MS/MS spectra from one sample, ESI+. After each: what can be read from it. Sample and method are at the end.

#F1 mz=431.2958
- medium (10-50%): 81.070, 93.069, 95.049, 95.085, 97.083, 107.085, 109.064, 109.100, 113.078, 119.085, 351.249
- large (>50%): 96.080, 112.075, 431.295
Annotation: Tentative composition C26H40NO4+. The selected precursor is its M+1 isotope peak. (p = 0.59). Observed at 6.9 min.

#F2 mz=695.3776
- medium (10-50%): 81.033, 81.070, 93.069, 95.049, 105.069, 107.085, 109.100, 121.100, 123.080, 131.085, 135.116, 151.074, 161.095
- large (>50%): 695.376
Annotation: Low-mass fragments fit 135.116 C10H15+, 131.085 C10H11+, 123.080 C8H11O+, 121.100 C9H13+, 109.100 C8H13+, 107.085 C8H11+, 105.069 C8H9+, 95.049 C6H7O+, 93.069 C7H9+, 81.070 C6H9+, 81.033 C5H5O+. Tentative formulas, best first: C37H59O10S+ (96% of fragment height). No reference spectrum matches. Observed at 6.9 min.

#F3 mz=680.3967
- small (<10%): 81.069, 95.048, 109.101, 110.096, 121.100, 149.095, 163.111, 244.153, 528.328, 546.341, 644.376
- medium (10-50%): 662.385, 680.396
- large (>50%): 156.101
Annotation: Tentative composition C36H58NO11+. (p = 0.61). Observed at 7.1 min.
Peaks:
680.396 precursor
662.385 C36H56NO10+ loss of H2O
644.376 C36H54NO9+ loss of 2 H2O
156.101 C8H14NO2+

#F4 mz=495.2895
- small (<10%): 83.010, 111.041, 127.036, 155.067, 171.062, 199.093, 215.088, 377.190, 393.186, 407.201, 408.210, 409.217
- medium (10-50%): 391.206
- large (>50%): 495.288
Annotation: Tentative composition C25H44NaO8+. (p = 0.80). Observed at 7.1 min.
Peaks:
495.288 precursor
409.217 C20H34NaO7+ loss of C5H10O
407.201 C20H32NaO7+ loss of C5H12O
393.186 C19H30NaO7+ loss of C6H14O
391.206 C20H32NaO6+ loss of C5H12O2
215.088 C8H16NaO5+
199.093 C8H16NaO4+
171.062 C6H12NaO4+
155.067 C6H12NaO3+
127.036 C4H8NaO3+
111.041 C4H8NaO2+

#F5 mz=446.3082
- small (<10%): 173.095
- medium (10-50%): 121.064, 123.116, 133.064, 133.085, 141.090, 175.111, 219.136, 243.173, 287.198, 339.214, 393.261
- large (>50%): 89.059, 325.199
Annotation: Likely formula C23H40O7 ([M+NH4]+, ion C23H44NO7+). Likely class: Benzene and substituted derivatives. A better scan would help confirm this. (p = 0.92). Observed at 7.1 min.
Peaks:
393.261 C23H37O5+ loss of 2 H2O + NH3
243.173 C17H23O+
219.136 C14H19O2+
175.111 C12H15O+
173.095 C12H13O+
141.090 C8H13O2+
133.085 C6H13O3+
133.064 C9H9O+
123.116 C9H15+
121.064 C8H9O+
89.059 C4H9O2+

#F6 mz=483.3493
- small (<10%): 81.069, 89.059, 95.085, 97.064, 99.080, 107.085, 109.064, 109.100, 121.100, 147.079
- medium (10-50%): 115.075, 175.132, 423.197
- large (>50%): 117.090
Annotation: Likely PPG (8), CC(O)COC(C)COC(C)COC(C)COC(C)COC(C)COC(C)COC(C)CO or a close isomer (C24H50O9, [M+H]+). Likely class: Organooxygen compounds. (p = 0.87). Observed at 7.5 min.
Possible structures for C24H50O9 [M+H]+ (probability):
0.32 PPG (8), CC(O)COC(C)COC(C)COC(C)COC(C)COC(C)COC(C)COC(C)CO
0.06 CC(O)COC(C)COC(C)COC(C)COCC(C)OCC(C)OCC(C)OCC(C)O
0.62 other
Peaks:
175.132 C9H19O3+
147.079 C10H11O+
121.100 C9H13+
117.090 C6H13O2+
115.075 C6H11O2+
109.100 C8H13+
109.064 C7H9O+
107.085 C8H11+
99.080 C6H11O+
97.064 C6H9O+
95.085 C7H11+
89.059 C4H9O2+
81.069 C6H9+

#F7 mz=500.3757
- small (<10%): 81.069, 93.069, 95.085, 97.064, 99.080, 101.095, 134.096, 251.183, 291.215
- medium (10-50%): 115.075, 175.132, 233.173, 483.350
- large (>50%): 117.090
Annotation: Likely PPG (8), CC(O)COC(C)COC(C)COC(C)COC(C)COC(C)COC(C)COC(C)CO (C24H50O9, [M+NH4]+). (p = 0.74). Observed at 7.6 min.
Possible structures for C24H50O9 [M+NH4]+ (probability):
0.74 PPG (8), CC(O)COC(C)COC(C)COC(C)COC(C)COC(C)COC(C)COC(C)CO
0.05 OCCCOCCCOCCCOCCCOCCCOCCCOCCCOCCCO
0.04 CC(O)COC(C)COC(C)COC(C)COCC(C)OCC(C)OCC(C)OCC(C)O
0.17 other
Peaks:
483.350 C24H51O9+ loss of NH3
233.173 C12H25O4+
175.132 C9H19O3+
117.090 C6H13O2+
115.075 C6H11O2+
101.095 C6H13O+
99.080 C6H11O+
97.064 C6H9O+
93.069 C7H9+
81.069 C6H9+

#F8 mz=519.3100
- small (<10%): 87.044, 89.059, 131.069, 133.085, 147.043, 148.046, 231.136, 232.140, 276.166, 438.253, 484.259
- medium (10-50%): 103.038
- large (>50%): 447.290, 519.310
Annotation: Tentative composition C24H48NaO10+. A better scan would help confirm this. (p = 0.71). Observed at 7.7 min.
Peaks:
519.310 precursor
447.290 C21H44NaO8+ loss of C3H4O2
231.136 C15H19O2+
147.043 C9H7O2+
133.085 C6H13O3+
131.069 C6H11O3+
103.038 C4H7O3+
89.059 C4H9O2+
87.044 C4H7O2+

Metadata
Source given for the study: environmental samples
Mass spectrometer: Q Exactive
Study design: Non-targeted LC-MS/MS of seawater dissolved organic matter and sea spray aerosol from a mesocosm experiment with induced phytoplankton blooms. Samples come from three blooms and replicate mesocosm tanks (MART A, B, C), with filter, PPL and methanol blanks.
Sample: material: sea spray aerosol; setting: BEAST 2018 mesocosm experiment; bloom: 3
Dataset: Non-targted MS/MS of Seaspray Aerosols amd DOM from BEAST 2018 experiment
